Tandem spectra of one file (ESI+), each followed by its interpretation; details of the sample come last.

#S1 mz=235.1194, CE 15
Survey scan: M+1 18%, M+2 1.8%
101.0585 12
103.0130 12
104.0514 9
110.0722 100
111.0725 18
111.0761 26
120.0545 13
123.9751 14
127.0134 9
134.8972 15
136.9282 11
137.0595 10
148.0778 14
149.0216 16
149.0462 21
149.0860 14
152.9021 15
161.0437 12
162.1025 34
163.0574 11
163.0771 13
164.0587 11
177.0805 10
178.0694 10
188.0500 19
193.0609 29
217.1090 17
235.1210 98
Candidate ion formulas, none certain: C11H15N4O2+ (score 0.15, explains 41%). Precursor loses H2O to 217.1090. Observed at 65 s.

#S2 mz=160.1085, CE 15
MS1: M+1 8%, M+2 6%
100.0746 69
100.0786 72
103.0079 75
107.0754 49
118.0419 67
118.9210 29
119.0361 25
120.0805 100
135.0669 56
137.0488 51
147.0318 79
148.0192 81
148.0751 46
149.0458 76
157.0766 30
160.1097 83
Best ion formula, uncertain: C6H14N3O2+. This scan alone may not settle the call. Some main peaks are unassigned, so the spectrum may be mixed. Observed at 69 s.

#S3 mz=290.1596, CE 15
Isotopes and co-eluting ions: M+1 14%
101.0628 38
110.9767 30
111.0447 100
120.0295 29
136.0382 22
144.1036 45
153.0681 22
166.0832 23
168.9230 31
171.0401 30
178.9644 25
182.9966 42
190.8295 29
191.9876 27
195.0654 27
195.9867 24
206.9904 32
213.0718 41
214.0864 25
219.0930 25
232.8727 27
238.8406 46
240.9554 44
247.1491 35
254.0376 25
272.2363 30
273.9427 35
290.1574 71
Best ion formula, uncertain: C13H24NO6+. Some main peaks are unassigned, so the spectrum may be mixed. Observed at 72 s.

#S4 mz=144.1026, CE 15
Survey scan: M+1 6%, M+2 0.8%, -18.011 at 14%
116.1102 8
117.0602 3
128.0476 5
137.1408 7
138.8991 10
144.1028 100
Composition C7H14NO2+; not identified further. This scan alone may not settle the call. Observed at 75 s.

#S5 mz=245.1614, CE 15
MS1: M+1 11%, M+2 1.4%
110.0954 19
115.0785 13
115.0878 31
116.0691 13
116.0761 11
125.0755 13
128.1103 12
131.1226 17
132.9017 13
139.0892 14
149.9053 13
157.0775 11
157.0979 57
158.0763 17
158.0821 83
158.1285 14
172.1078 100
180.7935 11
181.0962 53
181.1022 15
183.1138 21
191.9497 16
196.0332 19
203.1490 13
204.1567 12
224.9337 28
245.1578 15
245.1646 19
Candidate ion formulas, none certain: C10H21N4O3+ (score 0.22, explains 60%). Low-mass fragments fit 115.0878 C5H11N2O+. Observed at 75 s.

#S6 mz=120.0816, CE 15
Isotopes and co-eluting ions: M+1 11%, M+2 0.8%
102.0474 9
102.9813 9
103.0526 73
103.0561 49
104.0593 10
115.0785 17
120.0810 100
Composition C8H10N+; not identified further. This scan alone may not settle the call. Observed at 79 s.

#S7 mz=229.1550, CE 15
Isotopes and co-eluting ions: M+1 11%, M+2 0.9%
114.0557 4 C5H8NO2+ loss of C6H13NO
114.0923 8 C6H12NO+ loss of C5H9NO2
142.0869 73 C7H12NO2+ loss of C4H9NO
143.0899 5
229.1556 100 C11H21N2O3+ (precursor)
Tentatively Tmap, CC(C(=O)N1CCCC1C(=O)[O-])[N+](C)(C)C (C11H21N2O3, [M]+). Observed at 83 s.
Candidates, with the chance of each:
- Tmap, CC(C(=O)N1CCCC1C(=O)[O-])[N+](C)(C)C as [M]+, p=0.68
- C[N+](C)(C)CCC(=O)N1CCCC1C(=O)O as [M]+ (in silico), p=0.03
- something else, p=0.29

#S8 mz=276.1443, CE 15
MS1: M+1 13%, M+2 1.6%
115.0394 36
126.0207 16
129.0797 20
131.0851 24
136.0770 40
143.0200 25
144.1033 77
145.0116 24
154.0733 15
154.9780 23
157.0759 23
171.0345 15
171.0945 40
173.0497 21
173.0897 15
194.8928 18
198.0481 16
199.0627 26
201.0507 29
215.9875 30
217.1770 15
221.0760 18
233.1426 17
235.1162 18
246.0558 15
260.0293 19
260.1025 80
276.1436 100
Precursor loses C5H8O4 to 144.1033. Low-mass fragments fit 144.1033 C7H14NO2+, 136.0770 C8H10NO+, 115.0394 C5H7O3+. Possible markers: 136.0770 (tyrosine immonium). Observed at 83 s.

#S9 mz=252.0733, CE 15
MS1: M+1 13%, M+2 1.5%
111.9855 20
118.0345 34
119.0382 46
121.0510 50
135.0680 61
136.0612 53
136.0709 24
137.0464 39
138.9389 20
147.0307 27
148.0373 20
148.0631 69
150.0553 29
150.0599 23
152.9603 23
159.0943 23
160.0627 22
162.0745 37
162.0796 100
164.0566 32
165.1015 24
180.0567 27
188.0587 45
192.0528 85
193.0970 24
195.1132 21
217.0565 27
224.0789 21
Precursor loses CO to 224.0789, C2H4O2 to 192.0528, CH2O2 + H2O to 188.0587. Observed at 85 s.

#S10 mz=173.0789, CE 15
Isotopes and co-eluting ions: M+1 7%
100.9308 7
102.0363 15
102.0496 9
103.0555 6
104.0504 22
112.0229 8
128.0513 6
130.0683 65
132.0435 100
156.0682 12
Low-mass fragments fit 104.0504 C7H6N+. Observed at 88 s.

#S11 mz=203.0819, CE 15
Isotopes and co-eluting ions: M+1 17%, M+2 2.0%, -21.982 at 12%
130.0659 100 C9H8N+ loss of C2H3NO2
131.0694 14
157.0789 22
Likely formula C11H10N2O2 ([M+H]+, ion C11H11N2O2+). This scan alone may not settle the call. Observed at 88 s.

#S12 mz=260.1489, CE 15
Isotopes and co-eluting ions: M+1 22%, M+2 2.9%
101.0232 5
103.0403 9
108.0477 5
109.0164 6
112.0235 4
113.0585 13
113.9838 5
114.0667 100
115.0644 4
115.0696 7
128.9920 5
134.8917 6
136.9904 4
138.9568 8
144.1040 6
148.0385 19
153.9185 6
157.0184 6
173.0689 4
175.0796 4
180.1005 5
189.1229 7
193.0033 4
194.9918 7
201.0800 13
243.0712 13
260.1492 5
Candidate ion formulas, none certain: C12H22NO5+ (score 0.18, explains 38%). Observed at 89 s.

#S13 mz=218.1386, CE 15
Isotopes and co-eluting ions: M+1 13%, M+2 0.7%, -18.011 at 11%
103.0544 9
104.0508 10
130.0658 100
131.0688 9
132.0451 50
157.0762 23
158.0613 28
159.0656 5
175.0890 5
No annotation. Observed at 90 s.

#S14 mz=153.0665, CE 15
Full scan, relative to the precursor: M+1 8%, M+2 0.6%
100.9440 3
106.9464 3
108.0451 35 C6H6NO+ loss of CH3NO
109.0526 9
110.0564 5
110.0613 27 C6H8NO+ loss of HNCO
111.0580 4
111.0650 4
112.8990 5
120.0351 2
122.0263 6
125.9391 13
127.0883 3
127.9585 3
130.0654 14
131.1106 8
132.9941 2
135.0557 6 C7H7N2O+ loss of H2O
136.0396 16 C7H6NO2+ loss of NH3
139.0014 8
139.0053 7
140.0368 2
145.1688 4
153.0668 100 C7H9N2O2+ (precursor)
Best ion formula, uncertain: C7H9N2O2+. Observed at 91 s.

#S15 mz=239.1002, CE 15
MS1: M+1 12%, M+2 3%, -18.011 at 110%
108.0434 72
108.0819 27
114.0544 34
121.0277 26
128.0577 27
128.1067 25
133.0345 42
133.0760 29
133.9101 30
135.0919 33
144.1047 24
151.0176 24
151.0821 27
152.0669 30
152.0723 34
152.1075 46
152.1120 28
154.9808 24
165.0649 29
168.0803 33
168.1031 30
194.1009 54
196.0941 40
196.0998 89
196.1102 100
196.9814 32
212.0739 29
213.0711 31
Best ion formula, uncertain: C11H15N2O4+. This ion alone may not settle the call. Some main peaks are unassigned, so the spectrum may be mixed. Observed at 93 s.

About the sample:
Acquired on: Waters SYNAPT G2-S
